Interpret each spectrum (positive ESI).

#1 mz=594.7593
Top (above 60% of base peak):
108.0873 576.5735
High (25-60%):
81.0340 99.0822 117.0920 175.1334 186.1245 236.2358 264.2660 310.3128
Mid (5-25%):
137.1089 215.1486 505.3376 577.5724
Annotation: By mass alone: 117.0920 C6H13O2+, 81.0340 C5H5O+. Formula: undetermined. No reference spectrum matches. It comes off at 559 s.

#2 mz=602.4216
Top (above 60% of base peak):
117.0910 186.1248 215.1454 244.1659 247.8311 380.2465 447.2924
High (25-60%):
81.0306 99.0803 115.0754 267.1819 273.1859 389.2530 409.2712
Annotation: Formula: undetermined. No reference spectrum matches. It comes off at 560 s.

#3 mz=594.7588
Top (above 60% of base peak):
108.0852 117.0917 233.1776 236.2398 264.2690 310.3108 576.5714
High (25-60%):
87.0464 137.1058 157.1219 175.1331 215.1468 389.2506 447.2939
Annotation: By mass alone: 117.0917 C6H13O2+. Formula: undetermined. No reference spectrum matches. It comes off at 560 s.

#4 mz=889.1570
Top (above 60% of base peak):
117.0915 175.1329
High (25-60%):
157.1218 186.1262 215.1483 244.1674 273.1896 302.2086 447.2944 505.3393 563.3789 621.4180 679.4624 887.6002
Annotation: By mass alone: 117.0915 C6H13O2+. Formula: undetermined. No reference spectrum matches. It comes off at 560 s.

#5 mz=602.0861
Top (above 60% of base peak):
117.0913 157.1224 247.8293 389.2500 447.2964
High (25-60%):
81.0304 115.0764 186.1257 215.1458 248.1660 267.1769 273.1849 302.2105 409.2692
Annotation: By mass alone: 117.0913 C6H13O2+, 115.0764 C6H11O2+. Formula: undetermined. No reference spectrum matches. It comes off at 561 s.

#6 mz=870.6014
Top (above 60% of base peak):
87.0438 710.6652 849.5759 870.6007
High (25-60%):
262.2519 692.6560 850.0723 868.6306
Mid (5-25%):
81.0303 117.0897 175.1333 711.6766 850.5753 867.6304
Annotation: By mass alone: 87.0438 C4H7O2+. Formula: undetermined. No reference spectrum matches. It comes off at 561 s.

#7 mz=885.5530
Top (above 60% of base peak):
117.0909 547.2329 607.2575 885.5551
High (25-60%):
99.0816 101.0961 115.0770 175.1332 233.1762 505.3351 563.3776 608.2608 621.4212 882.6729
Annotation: C55H73N4O6+; most likely C55H72N4O6 as [M+H]+. No structure assigned. Confidence 0.75. It comes off at 564 s.
Ranked candidates for C55H72N4O6 [M+H]+: C=CC1=C(C)C2=NC1=CC1=NC(=C(CC)C1=CO)C=c1[nH]c3c(c1C)C(=O)C(C(=O)OC)C=3C1=NC(=C2)C(C)C1CCC(=O)OCC=C(C)CCCC(C)CCCC(C)CCCC(C)C, p=0.16; C=CC1=C(C)C2=NC1=CC1=NC(=CC3=NC4=C(C5=NC(=C2)C(C)C5CCC(=O)OCC=C(C)CCCC(C)CCCC(C)CCCC(C)C)C(O)(C(=O)OC)C(=O)C4=C3C)C(CC)=C1C, p=0.07; C=CC1=C2C=C3N=C(C=c4[nH]c5c(c4C)C(=O)C(C(=O)OC)C=5C4=NC(=CC(=N2)C1=CO)C(C)C4CCC(=O)OCC=C(C)CCCC(C)CCCC(C)CCCC(C)C)C(CC)=C3C, p=0.03; none of these, p=0.74
Assigned peaks: 885.5551 precursor; 621.4212 C45H53N2+; 607.2575 C35H35N4O6+; 547.2329 C33H31N4O4+; 505.3351 C34H41N4+; 175.1332 C9H19O3+; 117.0909 C6H13O2+; 101.0961 C6H13O+

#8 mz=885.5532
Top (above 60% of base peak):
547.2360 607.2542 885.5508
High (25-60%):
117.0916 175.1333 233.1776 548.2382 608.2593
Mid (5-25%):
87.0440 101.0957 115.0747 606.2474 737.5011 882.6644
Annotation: C55H73N4O6+; most likely C55H72N4O6 as [M+H]+. No structure assigned. Confidence 0.75. It comes off at 564 s.
Ranked candidates for C55H72N4O6 [M+H]+: Pheophytin-b, C=Cc1c(C)c2cc3nc(c4c5[nH]c(cc6nc(cc1[nH]2)C(C=O)=C6CC)c(C)c5C(=O)C4C(=O)OC)C(CCC(=O)OCC=C(C)CCCC(C)CCCC(C)CCCC(C)C)C3C, p=0.26; C=CC1=C(C)c2cc3[nH]c(c4c5nc(cc6[nH]c(cc1n2)c(C=O)c6CC)C(C)=C5C(=O)C4C(=O)OC)C(CCC(=O)OCC=C(C)CCCC(C)CCCC(C)CCCC(C)C)C3C, p=0.09; C=CC1=C(C)C2=NC1=CC1=NC(=C(CC)C1=CO)C=c1[nH]c3c(c1C)C(=O)C(C(=O)OC)C=3C1=NC(=C2)C(C)C1CCC(=O)OCC=C(C)CCCC(C)CCCC(C)CCCC(C)C, p=0.06; CCC1=C(C)c2cc3[nH]c(cc4nc(c5c6[nH]c(cc1n2)c(C)c6C(O)=C5C(=O)OC)C(CCC(=O)OCC=C(C)CCCC(C)CCCC(C)CCCC(C)C)=C4C)c(C)c3C(C)=O, p=0.04; none of these, p=0.55
Assigned peaks: 885.5508 precursor; 607.2542 C35H35N4O6+; 606.2474 C35H34N4O6+•; 547.2360 C33H31N4O4+; 175.1333 C9H19O3+; 117.0916 C6H13O2+; 115.0747 C6H11O2+; 101.0957 C6H13O+; 87.0440 C4H7O2+

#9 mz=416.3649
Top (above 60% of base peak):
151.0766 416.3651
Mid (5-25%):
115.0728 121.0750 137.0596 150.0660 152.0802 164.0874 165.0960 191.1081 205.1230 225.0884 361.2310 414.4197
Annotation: Formula candidates: C24H51NO2P+ (43% of fragment height). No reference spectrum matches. It comes off at 565 s.

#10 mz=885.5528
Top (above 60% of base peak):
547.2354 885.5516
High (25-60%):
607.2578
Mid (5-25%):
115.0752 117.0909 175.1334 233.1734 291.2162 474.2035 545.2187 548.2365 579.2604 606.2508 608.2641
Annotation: C55H73N4O6+; most likely C55H72N4O6 as [M+H]+. No structure assigned. This scan alone may not settle the call. Confidence 0.75. It comes off at 565 s.
Ranked candidates for C55H72N4O6 [M+H]+: Pheophytin-b, C=Cc1c(C)c2cc3nc(c4c5[nH]c(cc6nc(cc1[nH]2)C(C=O)=C6CC)c(C)c5C(=O)C4C(=O)OC)C(CCC(=O)OCC=C(C)CCCC(C)CCCC(C)CCCC(C)C)C3C, p=0.17; C=CC1=C(C)c2cc3[nH]c(c4c5nc(cc6[nH]c(cc1n2)c(C=O)c6CC)C(C)=C5C(=O)C4C(=O)OC)C(CCC(=O)OCC=C(C)CCCC(C)CCCC(C)CCCC(C)C)C3C, p=0.09; CCC1=C(C)c2cc3[nH]c(cc4nc(c5c6[nH]c(cc1n2)c(C)c6C(O)=C5C(=O)OC)C(CCC(=O)OCC=C(C)CCCC(C)CCCC(C)CCCC(C)C)=C4C)c(C)c3C(C)=O, p=0.03; none of these, p=0.71
Assigned peaks: 885.5516 precursor; 607.2578 C35H35N4O6+; 606.2508 C35H34N4O6+•; 579.2604 C34H35N4O5+; 547.2354 C33H31N4O4+; 545.2187 C33H29N4O4+; 474.2035 C27H28N3O5+; 291.2162 C15H31O5+; 175.1334 C9H19O3+; 117.0909 C6H13O2+; 115.0752 C6H11O2+

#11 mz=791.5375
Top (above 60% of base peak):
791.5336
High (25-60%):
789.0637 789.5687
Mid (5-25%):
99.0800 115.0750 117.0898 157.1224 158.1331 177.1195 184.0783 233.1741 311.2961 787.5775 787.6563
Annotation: Formula: undetermined. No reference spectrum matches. It comes off at 565 s.

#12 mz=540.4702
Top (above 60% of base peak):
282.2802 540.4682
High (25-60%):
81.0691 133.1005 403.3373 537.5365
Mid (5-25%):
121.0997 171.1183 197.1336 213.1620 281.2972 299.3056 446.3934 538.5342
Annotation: By mass alone: 133.1005 C10H13+, 81.0691 C6H9+. Formula: undetermined. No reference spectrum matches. It comes off at 568 s.

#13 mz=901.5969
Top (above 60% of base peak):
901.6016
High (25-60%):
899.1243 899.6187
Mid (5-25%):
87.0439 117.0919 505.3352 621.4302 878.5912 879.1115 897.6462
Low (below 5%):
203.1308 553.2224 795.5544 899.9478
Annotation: By mass alone: 117.0919 C6H13O2+, 87.0439 C4H7O2+. Formula: undetermined. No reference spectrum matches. It comes off at 568 s.

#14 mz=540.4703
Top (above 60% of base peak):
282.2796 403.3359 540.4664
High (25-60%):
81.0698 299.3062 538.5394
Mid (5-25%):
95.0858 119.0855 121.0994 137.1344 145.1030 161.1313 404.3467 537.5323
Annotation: By mass alone: 119.0855 C9H11+, 95.0858 C7H11+, 81.0698 C6H9+. Formula: undetermined. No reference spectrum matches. It comes off at 569 s.

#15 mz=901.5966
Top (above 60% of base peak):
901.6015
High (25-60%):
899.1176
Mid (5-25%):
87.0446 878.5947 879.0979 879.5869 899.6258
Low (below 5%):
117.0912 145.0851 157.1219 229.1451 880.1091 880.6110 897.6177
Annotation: By mass alone: 117.0912 C6H13O2+, 87.0446 C4H7O2+. Formula: undetermined. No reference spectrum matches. It comes off at 571 s.

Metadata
Organism: Homo sapiens
Acquired on: maXis
Material: feces
Project: Danone fermentation study
Tags: fecal, fermentation, fermented foods
